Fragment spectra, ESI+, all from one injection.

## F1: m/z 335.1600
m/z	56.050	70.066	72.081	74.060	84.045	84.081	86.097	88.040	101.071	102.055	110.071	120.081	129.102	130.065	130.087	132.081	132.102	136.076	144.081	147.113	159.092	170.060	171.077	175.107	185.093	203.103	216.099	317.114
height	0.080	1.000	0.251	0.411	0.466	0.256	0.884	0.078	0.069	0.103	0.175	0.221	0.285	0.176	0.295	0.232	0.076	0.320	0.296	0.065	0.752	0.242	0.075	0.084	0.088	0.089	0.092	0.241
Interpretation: Ion formula probably C17H23N2O5+. Estimated probability 0.54. RT 0.9 min.
Peak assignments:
- 56.050 C3H6N+
- 70.066 C4H8N+
- 72.081 C4H10N+
- 74.060 C3H8NO+
- 84.045 C4H6NO+
- 84.081 C5H10N+
- 86.097 C5H12N+
- 88.040 C3H6NO2+
- 101.071 C4H9N2O+
- 102.055 C4H8NO2+
- 120.081 C8H10N+
- 129.102 C6H13N2O+
- 130.065 C9H8N+
- 130.087 C6H12NO2+
- 132.081 C9H10N+
- 132.102 C6H14NO2+
- 136.076 C8H10NO+
- 144.081 C10H10N+
- 147.113 C6H15N2O2+
- 159.092 C10H11N2+
- 170.060 C11H8NO+
- 171.077 C7H11N2O3+
- 175.107 C7H15N2O3+
- 185.093 C8H13N2O3+
- 203.103 C8H15N2O4+

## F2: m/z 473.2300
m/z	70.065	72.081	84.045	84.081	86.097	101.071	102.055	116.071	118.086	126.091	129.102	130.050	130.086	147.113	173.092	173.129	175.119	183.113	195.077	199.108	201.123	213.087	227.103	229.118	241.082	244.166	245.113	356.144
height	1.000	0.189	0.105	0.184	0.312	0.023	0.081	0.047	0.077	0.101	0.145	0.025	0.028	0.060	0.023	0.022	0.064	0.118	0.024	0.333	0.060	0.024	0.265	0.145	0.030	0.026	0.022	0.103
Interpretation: Low-mass fragments fit 147.113 C6H15N2O2+, 129.102 C6H13N2O+, 126.091 C7H12NO+, 118.086 C5H12NO2+, 102.055 C4H8NO2+, 86.097 C5H12N+, 84.081 C5H10N+, 84.045 C4H6NO+, 72.081 C4H10N+, 70.065 C4H8N+. Commonly read as 86.097 (leucine or isoleucine immonium), 84.081 (lysine or pipecolate immonium), 70.065 (proline immonium), though other structures fit. Formula: undetermined. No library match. RT 0.6 min.

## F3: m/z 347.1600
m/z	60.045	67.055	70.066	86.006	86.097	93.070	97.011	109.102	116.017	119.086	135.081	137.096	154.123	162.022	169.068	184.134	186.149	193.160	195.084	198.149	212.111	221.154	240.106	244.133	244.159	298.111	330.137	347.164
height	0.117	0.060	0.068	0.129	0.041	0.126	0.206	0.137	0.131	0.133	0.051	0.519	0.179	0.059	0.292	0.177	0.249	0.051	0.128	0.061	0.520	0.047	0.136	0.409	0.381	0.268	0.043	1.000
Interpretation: Low-mass fragments fit 154.123 C9H16NO+, 137.096 C9H13O+, 135.081 C9H11O+, 119.086 C9H11+, 109.102 C8H13+, 93.070 C7H9+, 86.097 C5H12N+, 70.066 C4H8N+, 67.055 C5H7+, 60.045 C2H6NO+. Formula: undetermined. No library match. RT 3.8 min.

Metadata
Species: Mus musculus
Acquired on: Q Exactive
Preparation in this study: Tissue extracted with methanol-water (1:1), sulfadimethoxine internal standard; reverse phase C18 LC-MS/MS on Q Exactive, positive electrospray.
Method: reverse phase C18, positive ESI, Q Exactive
Extract: methanol-water (1:1)
Dataset: ABX 3D Mouse Plates 1-16
MassIVE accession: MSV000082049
